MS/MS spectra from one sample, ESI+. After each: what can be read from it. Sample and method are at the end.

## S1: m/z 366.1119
• [114.0011 100] C4H4NOS+
• [349.0853 45]
• [230.0494 41] C9H12NO4S+ loss of C7H8N2O
• [208.0427 36] C10H10NO2S+ loss of C6H10N2O3
• [134.0602 28] C8H8NO+
• [335.0510 14]
• [70.0659 12] C4H8N+
• [160.0429 11] C6H10NO2S+
• [211.0711 7]
• [86.0064 7] C3H4NS+
• [114.0372 7] C5H8NS+
• [288.0551 6]
• [165.0655 5] C8H9N2O2+
• [276.0367 5]
• [180.0482 5] C9H10NOS+ loss of C7H10N2O4
• [203.0386 4] C8H11O4S+ loss of C8H9N3O
• [162.0554 4] C9H8NO2+
• [137.0056 4] C7H5OS+
• [112.0220 4] C5H6NS+
• [176.0273 4]
• [190.0500 4]
• [183.0335 4]
• [178.0319 3]
• [164.0279 3]
• [193.0613 3]
• [107.0496 3]
• [191.0397 3]
• [122.0601 3]
• [234.0219 3]
• [260.0600 2]
• [229.0412 2]
• [334.0416 2]
• [218.0492 2]
• [138.0543 2]
• [110.0606 2]
• [85.0115 2]
Annotation?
Likely Amoxicillin, CC1(C)SC2C(NC(=O)C(N)c3ccc(O)cc3)C(=O)N2C1C(=O)O or a close isomer (C16H19N3O5S, [M+H]+). Estimated probability 0.82. Retention time: 4.7 min.
Candidates for C16H19N3O5S [M+H]+, with the chance of each: Amoxicillin, CC1(C)SC2C(NC(=O)C(N)c3ccc(O)cc3)C(=O)N2C1C(=O)O, p=0.82; none of these, p=0.18

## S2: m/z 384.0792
• [384.0791 100] C14H18N5O4S2+ precursor
• [85.0112 40] C4H5S+
• [125.0044 24] C4H3N3S+•
• [227.0482 19] C7H9N5O2S+•
• [113.0296 18]
• [167.0273 16] C7H7N2OS+
• [126.0121 15] C4H4N3S+
• [80.0501 12] C5H6N+
• [201.0439 10] C6H9N4O2S+ loss of C8H9NO2S
• [112.0218 9] C5H6NS+
• [124.0217 9] C6H6NS+
• [199.0534 8]
• [152.0164 8] C7H6NOS+
• [97.0111 6] C5H5S+
• [107.0607 6] C6H7N2+
• [139.0323 6] C6H7N2S+
• [184.0426 6] C8H10NO2S+
• [156.0226 5] C5H6N3OS+
• [352.0526 5]
• [140.0164 5] C6H6NOS+
• [140.9990 4] C4H3N3OS+•
• [350.0914 3]
• [100.0219 3] C4H6NS+
• [240.0311 3]
• [121.0396 3] C6H5N2O+
• [135.0551 2] C7H7N2O+
• [195.0217 2]
• [68.0502 2] C4H6N+
• [133.0396 2] C7H5N2O+
• [122.0600 2] C7H8NO+
• [170.0268 2] C7H8NO2S+
• [144.0227 2] C4H6N3OS+
• [114.0374 2] C5H8NS+
• [121.0759 2] C7H9N2+
• [153.0657 2]
• [167.0811 2]
What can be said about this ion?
Ion C14H18N5O4S2+, likely [M+H]+ of C14H17N5O4S2; structure open. Estimated probability 0.88. Retention time: 5.0 min.
Candidates for C14H17N5O4S2 [M+H]+, with the chance of each: COCC1=CSC2C(NC(=O)C(=NOC)c3csc(N)n3)C(=O)N2C1 (in silico), p=0.11; none of these, p=0.89

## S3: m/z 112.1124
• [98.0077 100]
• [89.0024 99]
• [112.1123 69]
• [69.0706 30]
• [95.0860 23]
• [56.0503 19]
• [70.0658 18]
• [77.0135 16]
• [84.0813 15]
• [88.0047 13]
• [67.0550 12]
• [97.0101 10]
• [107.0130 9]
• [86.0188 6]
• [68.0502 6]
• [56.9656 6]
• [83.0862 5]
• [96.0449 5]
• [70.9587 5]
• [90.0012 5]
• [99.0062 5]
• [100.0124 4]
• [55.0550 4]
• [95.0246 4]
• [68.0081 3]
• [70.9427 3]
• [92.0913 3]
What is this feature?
The ion is C7H14N+. Possibly formed in the source. Retention time: 4.9 min.

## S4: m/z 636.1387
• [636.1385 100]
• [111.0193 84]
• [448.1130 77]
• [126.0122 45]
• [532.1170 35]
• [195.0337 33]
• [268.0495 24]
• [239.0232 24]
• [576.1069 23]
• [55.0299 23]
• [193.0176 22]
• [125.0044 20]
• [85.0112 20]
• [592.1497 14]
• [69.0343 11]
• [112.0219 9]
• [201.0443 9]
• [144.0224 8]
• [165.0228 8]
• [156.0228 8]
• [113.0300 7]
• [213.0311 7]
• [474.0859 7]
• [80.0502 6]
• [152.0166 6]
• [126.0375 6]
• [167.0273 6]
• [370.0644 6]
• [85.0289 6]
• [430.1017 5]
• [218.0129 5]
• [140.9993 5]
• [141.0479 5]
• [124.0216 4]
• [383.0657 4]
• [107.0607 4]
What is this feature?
By mass alone: 111.0193 C4H3N2O2+, 85.0289 C4H5O2+, 80.0502 C5H6N+, 69.0343 C4H5O+. No formula scored well. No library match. Retention time: 4.7 min.

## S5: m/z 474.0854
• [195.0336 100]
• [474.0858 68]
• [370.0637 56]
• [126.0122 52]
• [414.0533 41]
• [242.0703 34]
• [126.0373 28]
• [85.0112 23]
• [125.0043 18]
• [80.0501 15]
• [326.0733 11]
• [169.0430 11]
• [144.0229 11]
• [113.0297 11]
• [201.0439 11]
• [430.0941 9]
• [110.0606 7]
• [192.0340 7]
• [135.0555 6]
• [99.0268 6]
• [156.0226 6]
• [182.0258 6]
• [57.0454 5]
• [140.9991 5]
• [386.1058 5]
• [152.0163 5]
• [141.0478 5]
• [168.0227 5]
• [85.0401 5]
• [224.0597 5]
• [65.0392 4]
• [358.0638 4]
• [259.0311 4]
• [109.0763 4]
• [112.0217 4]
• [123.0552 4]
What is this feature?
By mass alone: 135.0555 C7H7N2O+, 110.0606 C6H8NO+, 80.0501 C5H6N+, 57.0454 C2H5N2+. No formula scored well. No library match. Retention time: 4.7 min.

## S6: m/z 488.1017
• [488.1011 100] C16H22N7O7S2+ precursor
• [384.0792 89]
• [300.0760 72]
• [111.0193 70] C4H3N2O2+
• [428.0689 63]
• [253.0388 56] C8H13O7S+
• [85.0113 48] C4H5S+
• [193.0180 47]
• [126.0122 44] C4H4N3S+
• [125.0044 27] C4H3N3S+•
• [113.0296 22]
• [55.0299 22] C2H3N2+
• [167.0272 21] C7H7N2OS+
• [165.0229 19]
• [218.0132 17]
• [227.0489 14] C9H11N2O3S+
• [444.1109 13]
• [156.0227 13] C5H6N3OS+
• [152.0166 12] C7H6NOS+
• [112.0219 12]
• [268.0502 12]
• [199.0540 11] C8H11N2O2S+
• [124.0216 11] C6H6NS+
• [80.0501 10] C5H6N+
• [144.0228 9] C4H6N3OS+
• [184.0425 9] C8H10NO2S+
• [201.0443 8]
• [239.0229 8] C7H11O7S+
• [107.0608 8] C6H7N2+
• [372.0790 7]
• [139.0326 7] C6H7N2S+
• [140.9990 6]
• [236.0244 6] C8H6N5O2S+
• [140.0170 6] C6H6NOS+
• [149.0345 5] C7H5N2O2+
• [97.0110 5] C5H5S+
Best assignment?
Ion C16H22N7O7S2+, likely [M+H]+ of C16H21N7O7S2; structure open. Estimated probability 0.87. Retention time: 4.9 min.

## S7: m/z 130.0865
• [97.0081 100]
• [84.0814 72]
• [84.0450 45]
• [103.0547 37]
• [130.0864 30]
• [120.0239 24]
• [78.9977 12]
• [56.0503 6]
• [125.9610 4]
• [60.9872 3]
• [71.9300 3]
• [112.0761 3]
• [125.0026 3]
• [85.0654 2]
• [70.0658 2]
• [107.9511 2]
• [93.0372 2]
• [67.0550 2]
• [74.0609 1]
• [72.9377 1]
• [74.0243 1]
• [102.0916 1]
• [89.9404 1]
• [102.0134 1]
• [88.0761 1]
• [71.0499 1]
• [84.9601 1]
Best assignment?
The ion is C6H12NO2+. Some main peaks are unassigned, so the spectrum may be mixed. Retention time: 4.6 min.

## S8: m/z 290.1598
• [290.1596 100] C13H24NO6+ precursor
• [85.0290 75] C4H5O2+
• [129.0547 20] C6H9O3+ loss of C7H15NO3
• [101.0602 19] C5H9O2+ loss of C8H15NO4
• [231.0862 18]
• [60.0816 14] C3H10N+
• [213.0754 5]
• [55.0550 5] C4H7+
• [144.1015 4] C7H14NO2+ loss of C6H10O4
• [103.0395 4] C4H7O3+ loss of C9H17NO3
• [83.0498 3]
• [57.0342 3]
• [59.0500 3]
• [245.0925 2]
• [160.0757 2]
• [94.0328 2]
• [84.0815 1]
• [111.0440 1]
• [158.0599 1]
• [69.0341 1]
What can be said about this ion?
Tentatively the lipid CAR 6:1;O2 (C13H23NO6, [M+H]+). Estimated probability 0.76. Retention time: 4.7 min.

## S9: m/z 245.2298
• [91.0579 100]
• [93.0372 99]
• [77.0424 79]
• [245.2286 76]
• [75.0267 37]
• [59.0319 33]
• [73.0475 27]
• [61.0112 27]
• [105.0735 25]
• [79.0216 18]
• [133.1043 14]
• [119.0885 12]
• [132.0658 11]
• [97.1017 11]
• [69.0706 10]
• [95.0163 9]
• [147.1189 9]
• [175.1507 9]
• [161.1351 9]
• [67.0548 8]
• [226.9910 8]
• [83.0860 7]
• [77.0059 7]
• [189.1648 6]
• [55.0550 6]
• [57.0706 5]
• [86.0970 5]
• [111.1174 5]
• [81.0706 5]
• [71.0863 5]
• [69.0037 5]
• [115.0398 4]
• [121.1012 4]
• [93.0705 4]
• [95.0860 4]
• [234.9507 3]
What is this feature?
No formula scored well. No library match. Retention time: 4.5 min.

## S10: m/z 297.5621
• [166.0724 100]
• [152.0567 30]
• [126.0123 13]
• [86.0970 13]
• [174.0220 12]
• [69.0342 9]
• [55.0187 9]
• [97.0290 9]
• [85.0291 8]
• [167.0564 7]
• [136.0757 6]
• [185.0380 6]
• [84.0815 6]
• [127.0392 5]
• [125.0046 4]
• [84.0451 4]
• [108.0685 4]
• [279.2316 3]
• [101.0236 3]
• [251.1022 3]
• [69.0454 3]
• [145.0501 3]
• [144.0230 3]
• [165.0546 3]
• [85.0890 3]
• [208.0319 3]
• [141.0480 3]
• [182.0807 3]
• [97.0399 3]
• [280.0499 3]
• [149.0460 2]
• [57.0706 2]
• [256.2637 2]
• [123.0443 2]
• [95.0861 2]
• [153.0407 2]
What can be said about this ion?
By mass alone: 97.0290 C5H5O2+, 86.0970 C5H12N+, 85.0291 C4H5O2+, 84.0815 C5H10N+, 69.0342 C4H5O+. No formula scored well. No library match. Retention time: 4.7 min.

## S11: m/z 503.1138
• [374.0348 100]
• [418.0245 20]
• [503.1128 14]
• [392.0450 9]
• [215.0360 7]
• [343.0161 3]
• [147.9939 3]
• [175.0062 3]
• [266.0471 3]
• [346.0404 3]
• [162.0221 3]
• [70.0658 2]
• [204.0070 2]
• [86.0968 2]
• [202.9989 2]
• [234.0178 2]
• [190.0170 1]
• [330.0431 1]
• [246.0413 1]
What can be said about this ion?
The ion is C19H24N6NaO5S2+. Retention time: 4.7 min.

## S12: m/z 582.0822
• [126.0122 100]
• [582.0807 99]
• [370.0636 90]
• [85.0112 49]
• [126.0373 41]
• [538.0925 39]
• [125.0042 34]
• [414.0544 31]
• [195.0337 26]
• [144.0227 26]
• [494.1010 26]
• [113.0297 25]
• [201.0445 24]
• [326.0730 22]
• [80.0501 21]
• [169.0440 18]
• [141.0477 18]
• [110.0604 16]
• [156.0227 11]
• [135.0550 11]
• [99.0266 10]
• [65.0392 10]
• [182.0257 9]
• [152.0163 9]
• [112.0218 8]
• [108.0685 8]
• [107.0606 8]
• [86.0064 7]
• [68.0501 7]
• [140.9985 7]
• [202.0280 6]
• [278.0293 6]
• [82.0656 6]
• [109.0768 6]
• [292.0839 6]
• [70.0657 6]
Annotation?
By mass alone: 110.0604 C6H8NO+, 109.0768 C6H9N2+, 107.0606 C6H7N2+, 82.0656 C5H8N+, 80.0501 C5H6N+, 70.0657 C4H8N+, 68.0501 C4H6N+, 65.0392 C5H5+. No formula scored well. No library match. Retention time: 4.8 min.

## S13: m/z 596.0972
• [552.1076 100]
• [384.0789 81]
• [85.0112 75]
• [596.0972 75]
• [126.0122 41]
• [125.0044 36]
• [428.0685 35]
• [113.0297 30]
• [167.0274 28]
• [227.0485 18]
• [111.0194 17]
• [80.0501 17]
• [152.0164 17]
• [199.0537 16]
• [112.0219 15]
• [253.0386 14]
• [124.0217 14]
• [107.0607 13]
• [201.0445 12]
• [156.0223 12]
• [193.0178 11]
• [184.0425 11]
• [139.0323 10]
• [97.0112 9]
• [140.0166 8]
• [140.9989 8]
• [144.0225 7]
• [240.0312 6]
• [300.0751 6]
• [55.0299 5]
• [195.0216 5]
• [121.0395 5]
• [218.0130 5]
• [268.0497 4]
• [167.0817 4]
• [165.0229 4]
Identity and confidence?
By mass alone: 111.0194 C4H3N2O2+, 107.0607 C6H7N2+, 80.0501 C5H6N+. No formula scored well. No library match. Retention time: 4.9 min.

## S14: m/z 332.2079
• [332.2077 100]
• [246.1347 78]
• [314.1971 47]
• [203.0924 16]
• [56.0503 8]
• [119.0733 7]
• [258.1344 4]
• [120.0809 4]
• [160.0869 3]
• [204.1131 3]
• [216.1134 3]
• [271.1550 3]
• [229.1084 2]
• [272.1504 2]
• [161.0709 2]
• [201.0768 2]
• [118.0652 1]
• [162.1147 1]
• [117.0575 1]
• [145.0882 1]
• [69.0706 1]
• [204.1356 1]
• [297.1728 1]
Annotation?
The ion is C17H26N5O2+. Retention time: 4.9 min.

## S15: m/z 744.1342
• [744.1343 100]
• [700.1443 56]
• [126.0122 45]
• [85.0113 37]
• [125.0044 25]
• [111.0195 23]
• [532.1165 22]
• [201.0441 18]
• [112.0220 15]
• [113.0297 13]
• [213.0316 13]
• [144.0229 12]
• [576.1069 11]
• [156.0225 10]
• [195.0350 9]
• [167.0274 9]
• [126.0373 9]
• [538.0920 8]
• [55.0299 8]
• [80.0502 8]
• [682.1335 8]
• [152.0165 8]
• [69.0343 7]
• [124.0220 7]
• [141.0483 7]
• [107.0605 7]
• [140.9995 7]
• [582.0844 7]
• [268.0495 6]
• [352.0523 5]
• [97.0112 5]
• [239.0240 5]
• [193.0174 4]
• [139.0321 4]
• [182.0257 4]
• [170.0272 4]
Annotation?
Losses from the precursor: C6H10O5 to 582.0844. By mass alone: 111.0195 C4H3N2O2+, 107.0605 C6H7N2+, 80.0502 C5H6N+, 69.0343 C4H5O+. No formula scored well. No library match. Retention time: 4.7 min.

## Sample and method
Organism: Homo sapiens
Study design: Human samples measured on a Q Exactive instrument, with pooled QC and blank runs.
Method: Q Exactive
Dataset: data grenoble-08-06-2020-blabla
